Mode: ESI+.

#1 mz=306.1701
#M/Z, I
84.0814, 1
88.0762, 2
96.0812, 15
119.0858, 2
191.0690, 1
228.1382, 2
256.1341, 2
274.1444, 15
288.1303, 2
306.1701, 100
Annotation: Likely formula C17H23NO4 ([M+H]+, ion C17H24NO4+). Estimated probability 0.76. It comes off at 2.4 min.
Peaks:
306.1701 precursor
274.1444 C16H20NO3+ (CH4O lost)
256.1341 C16H18NO2+ (CH6O2 lost)
228.1382 C15H18NO+ (C2H6O3 lost)
119.0858 C9H11+ (C8H13NO4 lost)
96.0812 C6H10N+
88.0762 C4H10NO+
84.0814 C5H10N+
Structure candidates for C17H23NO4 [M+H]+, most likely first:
COC1CC=C2CCN3CCCC4(O)COC(=O)C=C4C23C1: 18%
other: 82%

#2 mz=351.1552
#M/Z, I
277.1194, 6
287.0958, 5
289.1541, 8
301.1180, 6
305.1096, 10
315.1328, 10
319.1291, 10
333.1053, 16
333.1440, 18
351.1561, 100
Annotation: The ion is C17H23N2O6+. This scan alone may not settle the call. It comes off at 2.7 min.

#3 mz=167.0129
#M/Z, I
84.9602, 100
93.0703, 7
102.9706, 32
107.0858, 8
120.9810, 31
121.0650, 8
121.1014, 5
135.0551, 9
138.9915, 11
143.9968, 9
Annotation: Likely inorganic or metal-containing ion. Estimated probability 0.80. It comes off at 2.1 min.

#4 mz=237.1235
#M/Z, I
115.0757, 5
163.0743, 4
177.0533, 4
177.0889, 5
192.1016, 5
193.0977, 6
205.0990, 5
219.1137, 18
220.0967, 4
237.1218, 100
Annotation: Precursor loses NH3 to 220.0967, H2O to 219.1137, CH4O to 205.0990, CH3NO to 192.1016. Low-mass fragments fit 115.0757 C6H11O2+. It comes off at 2.3 min.

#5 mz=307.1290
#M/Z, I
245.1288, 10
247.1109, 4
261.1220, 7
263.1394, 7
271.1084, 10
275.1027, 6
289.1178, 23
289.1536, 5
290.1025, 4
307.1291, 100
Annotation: The ion is C15H19N2O5+. It comes off at 2.7 min.

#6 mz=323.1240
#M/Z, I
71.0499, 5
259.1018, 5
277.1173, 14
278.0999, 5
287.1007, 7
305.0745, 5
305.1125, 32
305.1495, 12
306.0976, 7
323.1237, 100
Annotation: The ion is C15H19N2O6+. This scan alone may not settle the call. It comes off at 2.2 min.

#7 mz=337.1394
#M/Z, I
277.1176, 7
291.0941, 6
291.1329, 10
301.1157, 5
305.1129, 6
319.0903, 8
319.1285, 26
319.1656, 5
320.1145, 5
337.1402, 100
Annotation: Ion formula probably C16H21N2O6+. It comes off at 2.7 min.

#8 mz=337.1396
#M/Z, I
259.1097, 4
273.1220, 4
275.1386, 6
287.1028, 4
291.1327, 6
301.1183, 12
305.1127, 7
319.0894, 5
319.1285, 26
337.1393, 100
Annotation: The ion is C16H21N2O6+. It comes off at 2.4 min.

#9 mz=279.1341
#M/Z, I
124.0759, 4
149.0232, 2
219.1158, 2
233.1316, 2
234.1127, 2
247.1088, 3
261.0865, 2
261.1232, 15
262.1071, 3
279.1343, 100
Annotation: The ion is C14H19N2O4+. May be an in-source fragment. It comes off at 2.5 min.

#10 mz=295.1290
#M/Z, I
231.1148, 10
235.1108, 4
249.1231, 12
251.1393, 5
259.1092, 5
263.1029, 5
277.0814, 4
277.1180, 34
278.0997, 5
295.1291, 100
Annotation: The ion is C14H19N2O5+. It comes off at 2.6 min.

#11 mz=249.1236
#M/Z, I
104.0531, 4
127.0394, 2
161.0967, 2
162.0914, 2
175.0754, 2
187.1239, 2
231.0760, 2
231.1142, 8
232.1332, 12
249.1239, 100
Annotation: Ion formula probably C13H17N2O3+. Estimated probability 0.58. It comes off at 2.0 min.
Peaks:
249.1239 precursor
231.1142 C13H15N2O2+ (H2O lost)
187.1239 C12H15N2+ (CH2O3 lost)
175.0754 C11H11O2+ (C2H6N2O lost)
162.0914 C10H12NO+ (C3H5NO2 lost)
161.0967 C11H13O+ (C2H4N2O2 lost)
127.0394 C6H7O3+ (C7H10N2 lost)

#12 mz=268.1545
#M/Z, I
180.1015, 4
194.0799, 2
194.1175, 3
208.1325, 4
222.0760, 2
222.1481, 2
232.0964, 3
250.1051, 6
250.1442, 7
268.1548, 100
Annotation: Likely formula C14H21NO4 ([M+H]+, ion C14H22NO4+). Estimated probability 0.81. It comes off at 2.2 min.
Peaks:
268.1548 precursor
250.1442 C14H20NO3+ (H2O lost)
194.1175 C11H16NO2+ (C3H6O2 lost)
180.1015 C10H14NO2+ (C4H8O2 lost)
Structure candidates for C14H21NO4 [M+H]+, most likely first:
CC(C)(C)C1=CC(=O)C(N(CCO)CCO)=CC1=O: 7%
Aspersitin, CCC(C)C(=O)C1=C(N)C(C)(O)C(=O)C(C)=C1OC: 6%
other: 87%

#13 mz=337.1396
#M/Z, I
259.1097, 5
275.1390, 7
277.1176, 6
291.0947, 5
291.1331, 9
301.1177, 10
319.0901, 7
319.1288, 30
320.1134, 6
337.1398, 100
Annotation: Ion formula probably C16H21N2O6+. It comes off at 2.3 min.

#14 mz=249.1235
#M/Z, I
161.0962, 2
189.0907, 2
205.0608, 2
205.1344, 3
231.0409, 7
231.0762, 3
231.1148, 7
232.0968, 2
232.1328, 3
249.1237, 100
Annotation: Ion formula probably C13H17N2O3+. Estimated probability 0.81. It comes off at 2.1 min.
Peaks:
249.1237 precursor
232.0968 C13H14NO3+ (NH3 lost)
205.1344 C12H17N2O+ (CO2 lost)
205.0608 C10H9N2O3+ (C3H8 lost)
189.0907 C12H13O2+ (CH4N2O lost)
161.0962 C11H13O+ (C2H4N2O2 lost)

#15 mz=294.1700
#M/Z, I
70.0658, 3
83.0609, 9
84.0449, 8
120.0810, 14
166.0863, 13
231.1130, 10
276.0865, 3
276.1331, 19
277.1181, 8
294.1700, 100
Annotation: The ion is C16H24NO4+. This scan alone may not settle the call. It comes off at 2.5 min.

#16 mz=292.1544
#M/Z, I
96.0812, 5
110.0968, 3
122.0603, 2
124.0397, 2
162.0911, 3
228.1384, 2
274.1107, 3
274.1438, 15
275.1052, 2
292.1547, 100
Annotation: Likely formula C16H21NO4 ([M+H]+, ion C16H22NO4+). Estimated probability 0.81. It comes off at 2.3 min.
Peaks:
292.1547 precursor
274.1438 C16H20NO3+ (H2O lost)
228.1384 C15H18NO+ (CH2O2 + H2O lost)
162.0911 C10H12NO+ (C6H10O3 lost)
124.0397 C6H6NO2+ (C10H16O2 lost)
122.0603 C7H8NO+ (C9H14O3 lost)
110.0968 C7H12N+ (C9H10O4 lost)
96.0812 C6H10N+ (C10H12O4 lost)

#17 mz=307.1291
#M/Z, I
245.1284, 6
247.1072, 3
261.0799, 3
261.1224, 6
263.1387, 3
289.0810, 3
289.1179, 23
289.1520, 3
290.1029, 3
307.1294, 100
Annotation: The ion is C15H19N2O5+. It comes off at 2.1 min.

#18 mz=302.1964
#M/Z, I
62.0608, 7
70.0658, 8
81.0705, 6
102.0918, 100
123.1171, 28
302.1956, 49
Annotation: Tentatively CC1(C)CC(OC(=O)CCC(=O)O)CC(C)(C)N1CCO (C15H27NO5, [M+H]+). Estimated probability 0.64. It comes off at 2.4 min.
Peaks:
302.1956 precursor
123.1171 C9H15+ (C6H13NO5 lost)
102.0918 C5H12NO+
81.0705 C6H9+
70.0658 C4H8N+
62.0608 C2H8NO+
Structure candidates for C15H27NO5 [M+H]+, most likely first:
CC1(C)CC(OC(=O)CCC(=O)O)CC(C)(C)N1CCO: 64%
CC1(C)CC(O)CC(C)(C)N1CCOC(=O)CCC(=O)O: 5%
CCON1C(C)(C)CC(OC(=O)CCC(=O)O)CC1(C)C: 4%
CC(O)N1C(C)(C)CC(OC(=O)CCC(=O)O)CC1(C)C: 3%
other: 24%

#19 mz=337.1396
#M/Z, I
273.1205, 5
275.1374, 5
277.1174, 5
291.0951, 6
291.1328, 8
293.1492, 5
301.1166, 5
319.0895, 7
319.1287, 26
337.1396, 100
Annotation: The ion is C16H21N2O6+. It comes off at 2.5 min.

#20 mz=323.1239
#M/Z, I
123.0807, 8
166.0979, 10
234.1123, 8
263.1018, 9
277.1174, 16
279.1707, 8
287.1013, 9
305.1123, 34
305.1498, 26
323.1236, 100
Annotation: The ion is C15H19N2O6+. It comes off at 2.7 min.

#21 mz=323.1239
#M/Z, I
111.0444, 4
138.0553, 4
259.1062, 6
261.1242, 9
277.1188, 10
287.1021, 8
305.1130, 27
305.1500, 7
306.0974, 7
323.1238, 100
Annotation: The ion is C15H19N2O6+. Estimated probability 0.99. It comes off at 2.0 min.
Peaks:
323.1238 precursor
306.0974 C15H16NO6+ (NH3 lost)
277.1188 C14H17N2O4+ (CH2O2 lost)
261.1242 C14H17N2O3+ (CH2O3 lost)
259.1062 C11H17NO6+•
138.0553 C7H8NO2+ (C8H11NO4 lost)
111.0444 C6H7O2+

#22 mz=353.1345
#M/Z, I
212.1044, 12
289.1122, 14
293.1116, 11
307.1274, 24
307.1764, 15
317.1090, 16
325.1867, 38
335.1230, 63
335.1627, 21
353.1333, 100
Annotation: The ion is C16H21N2O7+. This scan alone may not settle the call. It comes off at 2.7 min.

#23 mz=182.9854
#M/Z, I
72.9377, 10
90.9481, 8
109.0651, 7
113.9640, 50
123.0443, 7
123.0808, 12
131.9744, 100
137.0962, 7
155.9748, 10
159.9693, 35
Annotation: Likely iron adduct ion: FeC5H7N2O2+. This scan alone may not settle the call. Estimated probability 0.89. It comes off at 1.9 min.

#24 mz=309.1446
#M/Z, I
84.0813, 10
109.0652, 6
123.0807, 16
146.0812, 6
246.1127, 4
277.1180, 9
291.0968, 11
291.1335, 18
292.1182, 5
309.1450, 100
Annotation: The ion is C15H21N2O5+. Estimated probability 0.99. It comes off at 2.7 min.
Peaks:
309.1450 precursor
292.1182 C15H18NO5+ (NH3 lost)
246.1127 C14H16NO3+ (CH5NO2 lost)
146.0812 C6H12NO3+ (C9H9NO2 lost)
123.0807 C8H11O+ (C7H10N2O4 lost)
109.0652 C7H9O+
84.0813 C5H10N+

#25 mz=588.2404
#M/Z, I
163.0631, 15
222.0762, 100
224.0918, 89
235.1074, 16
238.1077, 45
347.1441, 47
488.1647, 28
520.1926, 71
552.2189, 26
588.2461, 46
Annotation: Unknown. It comes off at 2.3 min.

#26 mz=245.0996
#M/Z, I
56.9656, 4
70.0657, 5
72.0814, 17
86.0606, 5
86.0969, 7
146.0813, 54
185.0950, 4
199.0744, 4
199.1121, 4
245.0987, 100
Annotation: Low-mass fragments fit 86.0969 C5H12N+, 86.0606 C4H8NO+, 72.0814 C4H10N+, 70.0657 C4H8N+. It comes off at 2.0 min.

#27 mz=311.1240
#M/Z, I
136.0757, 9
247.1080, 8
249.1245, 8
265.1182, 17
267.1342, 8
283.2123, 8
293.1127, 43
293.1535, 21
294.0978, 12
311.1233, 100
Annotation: Likely formula C14H18N2O6 ([M+H]+, ion C14H19N2O6+). Estimated probability 0.84. It comes off at 2.0 min.
Peaks:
311.1233 precursor
294.0978 C14H16NO6+ (NH3 lost)
267.1342 C13H19N2O4+ (CO2 lost)
265.1182 C13H17N2O4+ (CH2O2 lost)
249.1245 C13H17N2O3+ (CH2O3 lost)
247.1080 C13H15N2O3+ (CH2O2 + H2O lost)
136.0757 C8H10NO+ (C6H9NO5 lost)

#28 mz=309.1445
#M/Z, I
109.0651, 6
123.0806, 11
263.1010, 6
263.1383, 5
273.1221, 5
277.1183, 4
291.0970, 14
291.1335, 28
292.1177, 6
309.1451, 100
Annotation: The ion is C15H21N2O5+. It comes off at 2.6 min.

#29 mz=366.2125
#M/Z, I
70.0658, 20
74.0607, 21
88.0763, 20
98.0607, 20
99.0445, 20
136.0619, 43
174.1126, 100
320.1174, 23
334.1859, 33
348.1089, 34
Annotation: Ion formula probably C16H32NO8+. This scan alone may not settle the call. Estimated probability 0.81. It comes off at 2.3 min.
Peaks:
174.1126 C8H16NO3+ (C8H16O5 lost)
99.0445 C5H7O2+
98.0607 C5H8NO+
88.0763 C4H10NO+
74.0607 C3H8NO+
70.0658 C4H8N+

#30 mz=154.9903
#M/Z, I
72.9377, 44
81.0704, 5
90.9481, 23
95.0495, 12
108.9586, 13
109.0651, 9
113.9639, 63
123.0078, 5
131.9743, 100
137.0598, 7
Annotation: Likely inorganic or metal-containing ion. Estimated probability 0.80. It comes off at 2.3 min.

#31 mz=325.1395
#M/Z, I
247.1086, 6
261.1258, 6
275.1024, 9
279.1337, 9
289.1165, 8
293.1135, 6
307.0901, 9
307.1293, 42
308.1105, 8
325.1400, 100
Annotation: Likely formula C15H20N2O6 ([M+H]+, ion C15H21N2O6+). Estimated probability 0.73. It comes off at 2.4 min.
Peaks:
325.1400 precursor
307.1293 C15H19N2O5+ (H2O lost)
293.1135 C14H17N2O5+ (CH4O lost)
247.1086 C13H15N2O3+ (C2H6O3 lost)

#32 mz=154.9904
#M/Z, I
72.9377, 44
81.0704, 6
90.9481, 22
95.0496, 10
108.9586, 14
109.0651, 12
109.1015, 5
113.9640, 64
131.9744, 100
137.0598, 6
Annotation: Likely inorganic or metal-containing ion. Estimated probability 0.80. It comes off at 2.1 min.

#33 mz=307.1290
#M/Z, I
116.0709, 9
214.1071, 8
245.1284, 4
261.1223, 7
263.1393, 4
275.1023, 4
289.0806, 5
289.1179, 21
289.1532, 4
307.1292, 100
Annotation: The ion is C15H19N2O5+. It comes off at 2.3 min.

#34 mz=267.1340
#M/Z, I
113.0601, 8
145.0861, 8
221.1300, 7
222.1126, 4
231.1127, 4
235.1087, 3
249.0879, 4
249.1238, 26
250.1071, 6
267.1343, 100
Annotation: Likely formula C13H18N2O4 ([M+H]+, ion C13H19N2O4+). Estimated probability 0.80. It comes off at 2.3 min.
Peaks:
267.1343 precursor
249.1238 C13H17N2O3+ (H2O lost)
235.1087 C12H15N2O3+ (CH4O lost)
231.1127 C13H15N2O2+ (2 H2O lost)
222.1126 C12H16NO3+ (CH3NO lost)
221.1300 C12H17N2O2+ (CH2O2 lost)
145.0861 C7H13O3+ (C6H6N2O lost)
113.0601 C6H9O2+ (C7H10N2O2 lost)
Structure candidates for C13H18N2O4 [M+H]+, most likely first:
COc1cc(OC)nc(C2CCCCC2C(=O)O)n1: 29%
other: 71%

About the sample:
Source given for the study: environmental samples
Preparation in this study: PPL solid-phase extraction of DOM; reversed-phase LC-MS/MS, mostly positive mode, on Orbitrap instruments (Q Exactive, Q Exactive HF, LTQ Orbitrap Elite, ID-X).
Extract: PPL solid-phase extraction
Material: algae extract 5% in marine DOM
Method: laboratory 7
Project: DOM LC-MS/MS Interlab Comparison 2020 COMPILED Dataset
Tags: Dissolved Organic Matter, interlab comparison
